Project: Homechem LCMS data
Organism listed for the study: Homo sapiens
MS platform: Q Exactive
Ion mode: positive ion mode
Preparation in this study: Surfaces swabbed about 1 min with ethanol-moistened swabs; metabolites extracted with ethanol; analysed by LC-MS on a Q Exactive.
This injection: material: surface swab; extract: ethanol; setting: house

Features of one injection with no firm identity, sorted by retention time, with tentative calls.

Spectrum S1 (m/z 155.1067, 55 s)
(95.049,41) C6H7O+;(95.085,44) C7H11+;(97.065,76) C6H9O+;(99.044,48) C5H7O2+;(109.065,29) C7H9O+;(109.101,33) C8H13+;(111.080,38) C7H11O+;(113.964,51);(131.974,25);(155.107,100) precursor
Ion C9H15O2+, likely [M+H]+ of C9H14O2; structure open.

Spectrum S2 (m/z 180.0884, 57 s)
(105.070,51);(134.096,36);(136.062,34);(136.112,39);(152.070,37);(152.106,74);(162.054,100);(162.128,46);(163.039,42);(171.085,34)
Ion C7H10N5O+, likely [M+H]+ of C7H9N5O; structure open.

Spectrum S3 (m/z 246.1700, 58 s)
(99.044,16) C5H7O2+;(115.075,18) C6H11O2+;(127.075,12) C7H11O2+;(187.096,100) C9H15O4+;(200.068,6);(218.078,8);(246.170,30) precursor
Ion C12H24NO4+, likely [M]+ of C12H24NO4; structure open. Likely class: Organonitrogen compounds.

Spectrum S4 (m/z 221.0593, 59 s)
(108.068,5);(119.086,3);(135.080,3);(147.080,2);(161.059,2);(161.096,4);(175.075,4);(185.082,19) C10H9N4+;(186.090,53) C10H10N4+•;(221.059,100) precursor
Ion C10H10ClN4+, likely [M+H]+ of C10H9ClN4; structure open. This scan alone may not settle the call.

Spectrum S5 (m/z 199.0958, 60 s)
(93.070,18) C7H9+;(95.049,100) C6H7O+;(109.065,30) C7H9O+;(135.080,34) C9H11O+;(139.075,19) C8H11O2+;(140.047,45) C7H8O3+•;(153.091,36) C9H13O2+;(163.075,13) C10H11O2+;(181.085,15) C10H13O3+;(199.095,44) precursor
Ion C10H15O4+, likely [M+H]+ of C10H14O4; structure open. This scan alone may not settle the call.

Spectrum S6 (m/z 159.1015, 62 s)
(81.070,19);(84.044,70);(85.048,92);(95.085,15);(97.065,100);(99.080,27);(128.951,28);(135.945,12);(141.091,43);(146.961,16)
Ion C8H15O3+, likely [M+H]+ of C8H14O3; structure open.

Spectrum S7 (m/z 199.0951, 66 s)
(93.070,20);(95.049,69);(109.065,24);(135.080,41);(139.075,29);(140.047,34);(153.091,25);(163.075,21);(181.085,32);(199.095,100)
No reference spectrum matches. No confident formula. Neutral losses: H2O to 181.085, CH2O2 to 153.091. Fragments with one fitting formula: 135.080 C9H11O+, 109.065 C7H9O+, 95.049 C6H7O+, 93.070 C7H9+.

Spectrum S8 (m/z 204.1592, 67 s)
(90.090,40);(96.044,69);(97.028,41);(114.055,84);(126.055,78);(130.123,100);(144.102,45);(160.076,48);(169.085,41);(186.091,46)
Tentative composition C10H22NO3+.

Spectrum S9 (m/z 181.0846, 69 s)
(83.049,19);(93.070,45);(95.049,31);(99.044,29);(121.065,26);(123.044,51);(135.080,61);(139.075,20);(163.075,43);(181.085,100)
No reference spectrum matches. No confident formula. Neutral losses: H2O to 163.075, CH2O2 to 135.080. Fragments with one fitting formula: 135.080 C9H11O+, 123.044 C7H7O2+, 121.065 C8H9O+, 99.044 C5H7O2+, 95.049 C6H7O+, 93.070 C7H9+, 83.049 C5H7O+.

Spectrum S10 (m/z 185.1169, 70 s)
(95.049,25) C6H7O+;(97.065,56) C6H9O+;(99.044,26) C5H7O2+;(111.080,43) C7H11O+;(115.039,42) C5H7O3+;(125.060,65) C7H9O2+;(139.075,25) C8H11O2+;(153.055,100);(167.070,37);(167.106,23) C10H15O2+
Ion C10H17O3+, likely [M+H]+ of C10H16O3; structure open.

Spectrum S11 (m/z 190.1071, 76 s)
(81.034,73) C5H5O+;(109.101,11);(116.107,6) C6H14NO+;(122.060,41) C7H8NO+;(146.104,6);(148.075,6);(162.055,100);(162.091,9);(184.050,4)
Tentative composition C8H16NO4+.

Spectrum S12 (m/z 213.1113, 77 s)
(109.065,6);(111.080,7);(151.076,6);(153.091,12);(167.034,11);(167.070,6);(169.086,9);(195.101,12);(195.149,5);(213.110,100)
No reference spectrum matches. No confident formula. Neutral losses: H2O to 195.101, C2H6O to 167.070, C2H4O2 to 153.091. Fragments with one fitting formula: 151.076 C9H11O2+, 111.080 C7H11O+, 109.065 C7H9O+.

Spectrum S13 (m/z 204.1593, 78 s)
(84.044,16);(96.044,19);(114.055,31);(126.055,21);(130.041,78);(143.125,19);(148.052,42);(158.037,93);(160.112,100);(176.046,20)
Tentative composition C10H22NO3+.

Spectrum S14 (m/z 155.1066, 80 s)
(95.049,35) C6H7O+;(95.085,43) C7H11+;(97.065,88) C6H9O+;(99.044,64) C5H7O2+;(109.065,38) C7H9O+;(111.044,21) C6H7O2+;(113.964,92);(131.974,43);(137.096,21) C9H13O+;(155.107,100) precursor
The ion is C9H15O2+. Possibly formed in the source.

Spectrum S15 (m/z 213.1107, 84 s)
(107.086,15) C8H11+;(111.080,45) C7H11O+;(115.123,16);(123.080,15) C8H11O+;(153.091,21) C9H13O2+;(167.070,13);(168.138,17);(177.092,15);(195.100,25);(213.110,100) precursor
Tentative composition C9H18NaO4+. This spectrum alone may not be enough to confirm it.

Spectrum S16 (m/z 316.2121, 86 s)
(84.081,6) C5H10N+;(85.065,6) C5H9O+;(99.044,6) C5H7O2+;(102.091,6) C5H12NO+;(115.039,6) C5H7O3+;(123.117,5) C9H15+;(159.065,29) C7H11O4+;(176.092,25) C7H14NO4+;(216.123,100) C10H18NO4+;(316.212,86) precursor
Tentatively COC(=O)CCC(=O)OCCN1C(C)(C)CC(O)CC1(C)C (C16H29NO5, [M+H]+).
Ranked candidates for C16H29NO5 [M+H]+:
- COC(=O)CCC(=O)OCCN1C(C)(C)CC(O)CC1(C)C 66%
- C=C(CC(=O)OC)OOCCN1C(C)(C)CC(O)CC1(C)C 6%
- COC(=O)CCC(=O)OCCN1C(C)(C)CCC(O)C1(C)C 3%
- something else 25%

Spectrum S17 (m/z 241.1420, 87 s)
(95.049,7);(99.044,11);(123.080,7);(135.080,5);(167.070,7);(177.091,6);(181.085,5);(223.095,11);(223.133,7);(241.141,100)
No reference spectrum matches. No confident formula. Fragments with one fitting formula: 167.070 C9H11O3+, 135.080 C9H11O+, 123.080 C8H11O+, 99.044 C5H7O2+, 95.049 C6H7O+.

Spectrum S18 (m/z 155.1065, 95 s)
(95.049,13) C6H7O+;(95.085,13) C7H11+;(97.065,24) C6H9O+;(99.044,100) C5H7O2+;(109.101,9) C8H13+;(113.964,30);(131.974,13);(137.096,10) C9H13O+;(140.047,14);(155.107,33) precursor
Ion C9H15O2+, likely [M+H]+ of C9H14O2; structure open.

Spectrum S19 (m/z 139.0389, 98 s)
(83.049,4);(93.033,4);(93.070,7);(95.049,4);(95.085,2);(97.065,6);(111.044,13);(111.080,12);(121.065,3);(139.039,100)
The ion is C7H7O3+.

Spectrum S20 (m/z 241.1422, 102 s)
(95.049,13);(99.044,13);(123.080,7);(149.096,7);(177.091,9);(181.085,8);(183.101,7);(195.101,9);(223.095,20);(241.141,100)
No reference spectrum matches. No confident formula. Neutral losses: C2H6O to 195.101. Fragments with one fitting formula: 123.080 C8H11O+, 99.044 C5H7O2+, 95.049 C6H7O+.

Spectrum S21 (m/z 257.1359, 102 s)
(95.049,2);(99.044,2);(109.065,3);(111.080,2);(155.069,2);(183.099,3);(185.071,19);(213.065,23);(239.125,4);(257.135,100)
Tentative composition C11H22NaO5+. This scan alone may not settle the call.

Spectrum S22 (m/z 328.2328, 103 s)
(89.060,96) C4H9O2+;(133.086,65) C6H13O3+;(177.112,21) C8H17O4+;(195.122,5) C8H19O5+;(239.149,5) C10H23O6+;(283.175,100) C12H27O7+;(328.234,8) precursor
Tentatively CCOCCOCCOCCOCCOCCOCCO (C14H30O7, [M+NH4]+). Likely class: Organooxygen compounds.
Ranked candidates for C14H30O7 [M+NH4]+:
- CCOCCOCCOCCOCCOCCOCCO 63%
- something else 37%

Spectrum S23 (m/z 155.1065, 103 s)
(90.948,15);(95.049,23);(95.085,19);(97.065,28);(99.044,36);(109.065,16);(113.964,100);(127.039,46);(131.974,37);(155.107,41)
Ion C9H15O2+, likely [M+H]+ of C9H14O2; structure open.

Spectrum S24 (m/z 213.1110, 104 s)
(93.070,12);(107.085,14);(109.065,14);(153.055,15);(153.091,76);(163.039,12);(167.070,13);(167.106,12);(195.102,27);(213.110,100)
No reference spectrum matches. No confident formula. Neutral losses: CH2O2 to 167.106, C2H6O to 167.070, C2H4O2 to 153.091. Fragments with one fitting formula: 153.055 C8H9O3+, 109.065 C7H9O+, 107.085 C8H11+, 93.070 C7H9+.

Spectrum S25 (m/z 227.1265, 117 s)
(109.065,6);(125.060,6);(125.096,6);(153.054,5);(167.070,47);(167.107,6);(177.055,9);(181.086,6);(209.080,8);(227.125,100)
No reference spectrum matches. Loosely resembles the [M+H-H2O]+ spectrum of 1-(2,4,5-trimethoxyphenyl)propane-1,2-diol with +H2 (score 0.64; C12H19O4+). No confident formula. Neutral losses: C2H6O to 181.086. Fragments with one fitting formula: 167.107 C10H15O2+, 153.054 C8H9O3+, 125.096 C8H13O+, 125.060 C7H9O2+, 109.065 C7H9O+.

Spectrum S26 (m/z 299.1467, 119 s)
(95.049,2) C6H7O+;(99.044,3) C5H7O2+;(165.089,2) C8H14NaO2+;(223.096,2);(225.110,2) C10H18NaO4+;(241.105,5) C10H18NaO5+;(251.125,5) C12H20NaO4+;(263.128,2);(281.136,22) C13H22NaO5+;(299.147,100) precursor
Ion C13H24NaO6+, likely [M+Na]+ of C13H24O6; structure open.

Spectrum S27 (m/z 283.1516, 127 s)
(89.060,7) C4H9O2+;(95.049,18) C6H7O+;(99.044,10) C5H7O2+;(109.065,7) C7H9O+;(153.091,5) C9H13O2+;(205.122,4) C13H17O2+;(247.132,3);(265.106,5);(265.142,10) C13H22NaO4+;(283.151,100) precursor
Ion C13H24NaO5+, likely [M+Na]+ of C13H24O5; structure open. This scan alone may not settle the call.

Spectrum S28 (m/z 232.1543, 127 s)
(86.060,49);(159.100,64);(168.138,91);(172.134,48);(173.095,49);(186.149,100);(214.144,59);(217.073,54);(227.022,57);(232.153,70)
The ion is C11H22NO4+.

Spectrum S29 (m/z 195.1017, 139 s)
(107.049,77) C7H7O+;(107.085,20) C8H11+;(125.060,22) C7H9O2+;(135.080,65) C9H11O+;(138.066,91);(149.096,33) C10H13O+;(163.075,48) C10H11O2+;(167.070,48) C9H11O3+;(177.091,23) C11H13O2+;(195.102,100) precursor
The ion is C11H15O3+.
Ranked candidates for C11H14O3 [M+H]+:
- 2,6-Dimethoxy-4-(1-propenyl)phenol, CC=Cc1cc(OC)c(O)c(OC)c1 16%
- something else 84%

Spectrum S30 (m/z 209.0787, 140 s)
(107.085,8) C8H11+;(109.065,24) C7H9O+;(123.080,7) C8H11O+;(125.060,9) C7H9O2+;(149.060,8) C9H9O2+;(149.096,17);(151.112,11);(167.106,9);(181.049,9);(209.078,100) precursor
Ion C9H14NaO4+, likely [M+Na]+ of C9H14O4; structure open. This ion alone may not settle the call.

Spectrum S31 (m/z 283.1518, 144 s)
(89.060,11) C4H9O2+;(99.044,1) C5H7O2+;(133.086,4) C6H13O3+;(247.132,1);(265.141,28) C13H22NaO4+;(283.151,100) precursor
Ion C13H24NaO5+, likely [M+Na]+ of C13H24O5; structure open.

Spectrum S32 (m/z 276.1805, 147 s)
(91.054,100) C7H7+;(97.065,11) C6H9O+;(104.070,41) C4H10NO2+;(152.071,13);(155.106,10) C9H15O2+;(184.133,69) C10H18NO2+;(223.133,10) C13H19O3+;(241.143,11) C13H21O4+;(258.099,36);(258.147,12)
Tentative composition C13H26NO5+.

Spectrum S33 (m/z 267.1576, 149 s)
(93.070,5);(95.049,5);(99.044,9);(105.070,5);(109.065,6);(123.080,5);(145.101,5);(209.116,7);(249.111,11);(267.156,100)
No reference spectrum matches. No confident formula. Fragments with one fitting formula: 145.101 C11H13+, 123.080 C8H11O+, 109.065 C7H9O+, 105.070 C8H9+, 99.044 C5H7O2+, 95.049 C6H7O+, 93.070 C7H9+.

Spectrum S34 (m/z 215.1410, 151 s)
(85.040,13) C3H5N2O+;(95.085,46) C7H11+;(109.101,13) C8H13+;(114.091,9) C6H12NO+;(145.065,10);(154.123,24) C9H16NO+;(155.107,85) C9H15O2+;(173.060,19);(197.136,10);(215.139,100) precursor
Tentative composition C10H19N2O3+.
